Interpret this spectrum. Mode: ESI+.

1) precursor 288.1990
146.062|5 = C9H8NO+,147.069|9,159.069|6,160.073|2,162.053|2,172.076|5 = C11H10NO+,175.064|50,176.068|6,
186.058|7,188.070|9 = C11H10NO2+,189.079|2,198.094|2,202.085|3 = C12H12NO2+,219.173|2,286.195|7,288.199|100
-> Best ion formula, uncertain: C18H26NO2+. tR 282 s.

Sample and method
Species: Pseudomonas aeruginosa
Mass spectrometer: microTOF LC
Sample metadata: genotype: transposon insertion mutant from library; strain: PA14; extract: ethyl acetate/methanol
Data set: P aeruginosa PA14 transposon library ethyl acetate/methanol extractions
